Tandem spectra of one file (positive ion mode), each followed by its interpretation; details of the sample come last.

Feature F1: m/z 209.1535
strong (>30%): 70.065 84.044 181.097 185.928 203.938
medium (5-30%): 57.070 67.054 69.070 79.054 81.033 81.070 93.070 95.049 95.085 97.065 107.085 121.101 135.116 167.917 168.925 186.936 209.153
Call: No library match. No formula scored well. Low-mass fragments fit 135.116 C10H15+, 121.101 C9H13+, 107.085 C8H11+, 97.065 C6H9O+, 95.085 C7H11+, 95.049 C6H7O+, 93.070 C7H9+, 81.070 C6H9+, 81.033 C5H5O+, 79.054 C6H7+, 69.070 C5H9+, 67.054 C5H7+, 57.070 C4H9+. RT = 0.2 min

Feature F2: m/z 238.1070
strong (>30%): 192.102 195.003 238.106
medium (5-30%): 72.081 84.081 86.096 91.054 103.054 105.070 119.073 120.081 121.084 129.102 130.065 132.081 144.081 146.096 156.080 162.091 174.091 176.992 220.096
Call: C12H16NO4+; most likely C12H15NO4 as [M+H]+. No structure assigned. (p = 0.88). RT = 0.6 min.
Annotated peaks: m/z 238.106 C12H16NO4+ (precursor); m/z 220.096 C12H14NO3+; m/z 192.102 C11H14NO2+; m/z 174.091 C11H12NO+; m/z 162.091 C10H12NO+; m/z 156.080 C11H10N+; m/z 146.096 C10H12N+; m/z 144.081 C10H10N+; m/z 132.081 C9H10N+; m/z 130.065 C9H8N+; m/z 120.081 C8H10N+; m/z 119.073 C8H9N+•; m/z 105.070 C8H9+; m/z 103.054 C8H7+; m/z 91.054 C7H7+; m/z 86.096 C5H12N+; m/z 84.081 C5H10N+; m/z 72.081 C4H10N+
Possible structures for C12H15NO4 [M+H]+ (probability): O=CC(CO)NC(Cc1ccccc1)C(=O)O (in silico) 12%; something else 88%

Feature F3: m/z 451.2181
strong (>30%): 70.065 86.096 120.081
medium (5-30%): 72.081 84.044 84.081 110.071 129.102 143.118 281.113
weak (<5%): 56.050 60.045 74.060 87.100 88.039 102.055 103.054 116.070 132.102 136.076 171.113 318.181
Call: Tentative composition C21H31N4O7+. (p = 0.69). RT = 2.3 min.
Annotated peaks: m/z 281.113 C13H17N2O5+; m/z 143.118 C7H15N2O+; m/z 129.102 C6H13N2O+; m/z 120.081 C8H10N+; m/z 110.071 C5H8N3+; m/z 86.096 C5H12N+; m/z 84.081 C5H10N+; m/z 84.044 C4H6NO+; m/z 72.081 C4H10N+; m/z 70.065 C4H8N+

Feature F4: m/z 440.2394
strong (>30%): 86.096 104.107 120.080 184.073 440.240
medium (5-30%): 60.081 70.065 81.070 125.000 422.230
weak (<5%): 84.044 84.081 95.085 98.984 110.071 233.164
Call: Tentatively the lipid PC 11:0 (C19H38NO8P, [M+H]+). (p = 0.93). RT = 2.4 min.
Annotated peaks: m/z 440.240 C19H39NO8P+ (precursor); m/z 422.230 C19H37NO7P+; m/z 184.073 C5H15NO4P+; m/z 125.000 C2H6O4P+; m/z 120.080 C8H10N+; m/z 104.107 C5H14NO+; m/z 86.096 C5H12N+; m/z 81.070 C6H9+; m/z 70.065 C4H8N+; m/z 60.081 C3H10N+

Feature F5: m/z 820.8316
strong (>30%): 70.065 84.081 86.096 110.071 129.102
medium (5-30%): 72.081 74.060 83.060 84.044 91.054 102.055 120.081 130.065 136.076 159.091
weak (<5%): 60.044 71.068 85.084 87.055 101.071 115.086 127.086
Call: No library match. No formula scored well. Low-mass fragments fit 159.091 C10H11N2+, 136.076 C8H10NO+, 130.065 C9H8N+, 129.102 C6H13N2O+, 120.081 C8H10N+, 110.071 C5H8N3+, 102.055 C4H8NO2+, 91.054 C7H7+, 86.096 C5H12N+, 84.081 C5H10N+, 84.044 C4H6NO+, 83.060 C4H7N2+, 74.060 C3H8NO+, 72.081 C4H10N+, 70.065 C4H8N+. RT = 2.5 min

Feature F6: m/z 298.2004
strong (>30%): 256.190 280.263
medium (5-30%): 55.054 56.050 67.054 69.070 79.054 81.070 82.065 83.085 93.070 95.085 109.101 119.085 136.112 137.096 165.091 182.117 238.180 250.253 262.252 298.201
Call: Composition C16H28NO4+; not identified further. This scan alone may not settle the call. (p = 0.95). RT = 2.7 min.
Annotated peaks: m/z 298.201 C16H28NO4+ (precursor); m/z 256.190 C14H26NO3+; m/z 238.180 C14H24NO2+; m/z 182.117 C10H16NO2+; m/z 165.091 C10H13O2+; m/z 137.096 C9H13O+; m/z 136.112 C9H14N+; m/z 119.085 C9H11+; m/z 109.101 C8H13+; m/z 95.085 C7H11+; m/z 93.070 C7H9+; m/z 83.085 C6H11+; m/z 82.065 C5H8N+; m/z 81.070 C6H9+; m/z 79.054 C6H7+; m/z 69.070 C5H9+; m/z 67.054 C5H7+; m/z 56.050 C3H6N+; m/z 55.054 C4H7+

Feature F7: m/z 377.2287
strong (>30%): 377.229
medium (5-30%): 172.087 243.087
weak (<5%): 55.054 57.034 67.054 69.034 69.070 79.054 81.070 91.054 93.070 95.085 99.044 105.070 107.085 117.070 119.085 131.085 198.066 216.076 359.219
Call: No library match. Formula candidates: C18H29N6O3+ (score 0.79, explains 88%). Top candidate: [M+H]+ of C18H28N6O3. Assuming C18H29N6O3+: peaks explained: 359.219 C18H27N6O2+, 216.076 C11H10N3O2+, 198.066 C11H8N3O+, 172.087 C10H10N3+, 131.085 C10H11+, 119.085 C9H11+, 117.070 C9H9+, 107.085 C8H11+, 105.070 C8H9+, 99.044 C5H7O2+, 95.085 C7H11+, 93.070 C7H9+, 91.054 C7H7+, 81.070 C6H9+, 79.054 C6H7+, 69.070 C5H9+, 69.034 C4H5O+, 67.054 C5H7+, 57.034 C3H5O+, 55.054 C4H7+. Losses from the precursor: H2O to 359.219. RT = 2.8 min

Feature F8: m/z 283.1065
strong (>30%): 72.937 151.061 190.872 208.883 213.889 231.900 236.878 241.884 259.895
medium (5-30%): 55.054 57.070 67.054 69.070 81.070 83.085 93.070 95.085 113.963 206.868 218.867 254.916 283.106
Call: Tentative composition C16H15N2O3+. The call may need more than this one scan. Much of the strong signal is not assigned to this ion. RT = 5.7 min

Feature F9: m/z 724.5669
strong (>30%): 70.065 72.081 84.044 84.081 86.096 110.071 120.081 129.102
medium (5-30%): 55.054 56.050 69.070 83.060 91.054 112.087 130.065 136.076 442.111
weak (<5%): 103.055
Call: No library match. Formula candidates: C37H78N3O10+ (score 0.44, explains 95%). Low-mass fragments fit 136.076 C8H10NO+, 130.065 C9H8N+, 129.102 C6H13N2O+, 120.081 C8H10N+, 112.087 C5H10N3+, 110.071 C5H8N3+, 91.054 C7H7+, 86.096 C5H12N+, 84.081 C5H10N+, 84.044 C4H6NO+, 83.060 C4H7N2+, 72.081 C4H10N+, 70.065 C4H8N+, 69.070 C5H9+, 56.050 C3H6N+, 55.054 C4H7+. RT = 6.0 min

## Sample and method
Source: Mus musculus
Mass spectrometer: Q Exactive
Preparation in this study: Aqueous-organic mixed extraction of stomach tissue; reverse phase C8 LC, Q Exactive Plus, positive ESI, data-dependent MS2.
Run details: method: C8 reverse phase, positive ESI, Q Exactive Plus, ddMS2; time: 12 days; stomach position: middle; health: uninfected; material: stomach tissue
Project: Mice GIMap Stomach Positive
